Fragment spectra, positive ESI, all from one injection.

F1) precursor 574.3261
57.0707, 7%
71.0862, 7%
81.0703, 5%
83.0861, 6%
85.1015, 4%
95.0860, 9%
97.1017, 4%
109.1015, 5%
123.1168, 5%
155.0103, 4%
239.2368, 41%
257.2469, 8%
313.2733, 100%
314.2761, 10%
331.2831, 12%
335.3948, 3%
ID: Tentatively the lipid SQMG 16:0 (C25H48O11S, [M+NH4]+). Estimated probability 0.58. Retention time: 7.0 min.
Peak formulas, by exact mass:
57.0707 = C4H9+
71.0862 = C5H11+
81.0703 = C6H9+
83.0861 = C6H11+
95.0860 = C7H11+
97.1017 = C7H13+
109.1015 = C8H13+
123.1168 = C9H15+
239.2368 = C16H31O+
257.2469 = C16H33O2+
313.2733 = C19H37O3+
331.2831 = C19H39O4+

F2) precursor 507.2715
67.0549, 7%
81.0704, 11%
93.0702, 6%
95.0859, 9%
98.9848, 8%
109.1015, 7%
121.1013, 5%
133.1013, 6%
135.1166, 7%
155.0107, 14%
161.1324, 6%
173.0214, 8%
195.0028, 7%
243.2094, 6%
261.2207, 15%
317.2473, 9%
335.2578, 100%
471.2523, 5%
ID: Likely the lipid LPG 18:3 (C24H43O9P, [M+H]+). Estimated probability 0.89. Retention time: 7.0 min.
Peak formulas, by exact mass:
67.0549 = C5H7+
81.0704 = C6H9+
93.0702 = C7H9+
95.0859 = C7H11+
98.9848 = H4O4P+
109.1015 = C8H13+
121.1013 = C9H13+
133.1013 = C10H13+
135.1166 = C10H15+
155.0107 = C3H8O5P+
161.1324 = C12H17+
173.0214 = C3H10O6P+
261.2207 = C18H29O+
317.2473 = C21H33O2+
335.2578 = C21H35O3+
471.2523 = C24H40O7P+ loss of 2 H2O

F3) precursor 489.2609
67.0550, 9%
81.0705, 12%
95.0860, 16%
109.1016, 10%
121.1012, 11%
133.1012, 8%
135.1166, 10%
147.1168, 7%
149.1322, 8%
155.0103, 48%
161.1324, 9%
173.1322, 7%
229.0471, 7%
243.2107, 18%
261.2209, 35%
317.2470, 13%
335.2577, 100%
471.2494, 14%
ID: Ion formula probably C24H42O8P+. Likely class: Glycerophospholipids. Estimated probability 0.79. Retention time: 7.0 min.
Peak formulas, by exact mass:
67.0550 = C5H7+
81.0705 = C6H9+
95.0860 = C7H11+
109.1016 = C8H13+
121.1012 = C9H13+
133.1012 = C10H13+
135.1166 = C10H15+
147.1168 = C11H15+
149.1322 = C11H17+
155.0103 = C3H8O5P+
161.1324 = C12H17+
173.1322 = C13H17+
229.0471 = C6H14O7P+
243.2107 = C18H27+
261.2209 = C18H29O+
317.2470 = C21H33O2+
335.2577 = C21H35O3+
471.2494 = C24H40O7P+ loss of H2O

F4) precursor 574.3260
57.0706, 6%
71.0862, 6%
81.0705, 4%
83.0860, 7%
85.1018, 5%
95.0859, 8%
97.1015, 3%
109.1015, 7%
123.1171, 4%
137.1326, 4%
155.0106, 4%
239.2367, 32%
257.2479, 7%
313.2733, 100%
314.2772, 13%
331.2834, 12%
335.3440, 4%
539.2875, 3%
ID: Tentatively the lipid SQMG 16:0 (C25H48O11S, [M+NH4]+). A better scan would help confirm this. Estimated probability 0.60. Retention time: 7.0 min.
Peak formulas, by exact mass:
57.0706 = C4H9+
71.0862 = C5H11+
81.0705 = C6H9+
83.0860 = C6H11+
85.1018 = C6H13+
95.0859 = C7H11+
109.1015 = C8H13+
137.1326 = C10H17+
239.2367 = C16H31O+
257.2479 = C16H33O2+
313.2733 = C19H37O3+
331.2834 = C19H39O4+

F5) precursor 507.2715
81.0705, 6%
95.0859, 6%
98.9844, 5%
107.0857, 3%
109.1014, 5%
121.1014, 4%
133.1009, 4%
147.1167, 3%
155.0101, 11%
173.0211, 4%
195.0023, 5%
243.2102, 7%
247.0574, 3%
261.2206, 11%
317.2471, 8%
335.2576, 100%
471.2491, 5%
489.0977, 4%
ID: Likely the lipid LPG 18:3 (C24H43O9P, [M+H]+). Estimated probability 0.78. Retention time: 7.0 min.
Peak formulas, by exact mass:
81.0705 = C6H9+
95.0859 = C7H11+
98.9844 = H4O4P+
109.1014 = C8H13+
155.0101 = C3H8O5P+
173.0211 = C3H10O6P+
243.2102 = C18H27+
261.2206 = C18H29O+
317.2471 = C21H33O2+
335.2576 = C21H35O3+
471.2491 = C24H40O7P+ loss of 2 H2O

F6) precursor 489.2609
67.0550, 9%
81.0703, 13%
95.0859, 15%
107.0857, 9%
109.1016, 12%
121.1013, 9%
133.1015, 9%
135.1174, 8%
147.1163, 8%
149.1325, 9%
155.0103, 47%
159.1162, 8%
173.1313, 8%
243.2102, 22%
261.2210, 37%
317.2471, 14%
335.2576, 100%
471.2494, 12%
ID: Ion formula probably C24H42O8P+. Likely class: Glycerophospholipids. Estimated probability 0.79. Retention time: 7.0 min.
Peak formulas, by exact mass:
67.0550 = C5H7+
81.0703 = C6H9+
95.0859 = C7H11+
107.0857 = C8H11+
109.1016 = C8H13+
121.1013 = C9H13+
133.1015 = C10H13+
135.1174 = C10H15+
147.1163 = C11H15+
149.1325 = C11H17+
155.0103 = C3H8O5P+
159.1162 = C12H15+
243.2102 = C18H27+
261.2210 = C18H29O+
317.2471 = C21H33O2+
335.2576 = C21H35O3+
471.2494 = C24H40O7P+ loss of H2O

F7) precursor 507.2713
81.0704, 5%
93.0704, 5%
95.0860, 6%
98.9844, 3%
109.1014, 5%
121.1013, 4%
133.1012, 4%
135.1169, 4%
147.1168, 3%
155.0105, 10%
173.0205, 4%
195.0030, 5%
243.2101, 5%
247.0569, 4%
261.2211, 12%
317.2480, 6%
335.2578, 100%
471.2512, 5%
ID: Likely the lipid LPG 18:3 (C24H43O9P, [M+H]+). Estimated probability 0.78. Retention time: 7.0 min.
Peak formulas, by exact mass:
81.0704 = C6H9+
93.0704 = C7H9+
95.0860 = C7H11+
109.1014 = C8H13+
135.1169 = C10H15+
155.0105 = C3H8O5P+
173.0205 = C3H10O6P+
243.2101 = C18H27+
261.2211 = C18H29O+
317.2480 = C21H33O2+
335.2578 = C21H35O3+
471.2512 = C24H40O7P+ loss of 2 H2O

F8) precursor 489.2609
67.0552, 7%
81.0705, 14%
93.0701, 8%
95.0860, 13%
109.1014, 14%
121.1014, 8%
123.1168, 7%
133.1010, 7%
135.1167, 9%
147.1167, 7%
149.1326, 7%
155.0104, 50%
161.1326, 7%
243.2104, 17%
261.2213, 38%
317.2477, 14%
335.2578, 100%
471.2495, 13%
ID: Ion formula probably C24H42O8P+. Likely class: Glycerophospholipids. Estimated probability 0.79. Retention time: 7.0 min.
Peak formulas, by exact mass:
67.0552 = C5H7+
81.0705 = C6H9+
93.0701 = C7H9+
95.0860 = C7H11+
109.1014 = C8H13+
121.1014 = C9H13+
123.1168 = C9H15+
133.1010 = C10H13+
135.1167 = C10H15+
147.1167 = C11H15+
149.1326 = C11H17+
155.0104 = C3H8O5P+
161.1326 = C12H17+
243.2104 = C18H27+
261.2213 = C18H29O+
317.2477 = C21H33O2+
335.2578 = C21H35O3+
471.2495 = C24H40O7P+ loss of H2O

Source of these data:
Species: Aloe vera
Instrument: Orbitrap Fusion
Setting: botanical garden, adult live plants
Material: flower
Study: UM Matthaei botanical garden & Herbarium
